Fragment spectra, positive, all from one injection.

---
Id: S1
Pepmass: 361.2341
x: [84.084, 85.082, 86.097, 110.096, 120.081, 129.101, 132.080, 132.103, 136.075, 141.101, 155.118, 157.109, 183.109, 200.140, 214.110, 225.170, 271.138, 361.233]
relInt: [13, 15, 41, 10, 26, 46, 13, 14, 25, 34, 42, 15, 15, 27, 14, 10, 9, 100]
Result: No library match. Formula: undetermined. Low-mass fragments fit 155.118 C8H15N2O+, 136.075 C8H10NO+, 132.080 C9H10N+, 120.081 C8H10N+, 110.096 C7H12N+. Commonly read as 136.075 (tyrosine immonium), 120.081 (phenylalanine immonium), though other structures fit. Eluted at 2.8 min.

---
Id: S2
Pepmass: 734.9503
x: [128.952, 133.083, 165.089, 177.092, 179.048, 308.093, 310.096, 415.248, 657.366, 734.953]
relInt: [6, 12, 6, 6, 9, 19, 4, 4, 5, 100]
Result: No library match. Formula: undetermined. Eluted at 8.0 min.

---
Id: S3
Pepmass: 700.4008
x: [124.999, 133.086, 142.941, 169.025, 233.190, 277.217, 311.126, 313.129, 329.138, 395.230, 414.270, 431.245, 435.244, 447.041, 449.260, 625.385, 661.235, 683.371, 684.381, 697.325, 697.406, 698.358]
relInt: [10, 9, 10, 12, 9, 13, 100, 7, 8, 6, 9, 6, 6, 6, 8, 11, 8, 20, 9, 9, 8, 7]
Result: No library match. Formula: undetermined. Precursor loses NH3 to 683.371. Low-mass fragments fit 133.086 C6H13O3+. Eluted at 6.0 min.

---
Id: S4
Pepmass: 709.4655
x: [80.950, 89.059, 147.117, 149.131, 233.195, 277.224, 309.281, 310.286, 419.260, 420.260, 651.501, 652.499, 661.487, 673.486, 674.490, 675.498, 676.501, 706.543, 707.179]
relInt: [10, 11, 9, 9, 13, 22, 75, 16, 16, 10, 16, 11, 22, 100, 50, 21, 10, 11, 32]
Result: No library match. Formula: undetermined. Precursor loses HCl to 673.486. Low-mass fragments fit 89.059 C4H9O2+. Eluted at 10.5 min.

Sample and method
Organism or sample type: Homo sapiens
Mass spectrometer: maXis
Preparation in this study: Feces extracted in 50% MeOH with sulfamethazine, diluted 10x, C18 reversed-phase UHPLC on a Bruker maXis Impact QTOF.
Run details: material: feces; clinical group: HIV infection with opioid and methamphetamine addiction; extract: 50% methanol; method: C18 RP-UHPLC, Bruker maXis Impact; treatment: with buffer
Data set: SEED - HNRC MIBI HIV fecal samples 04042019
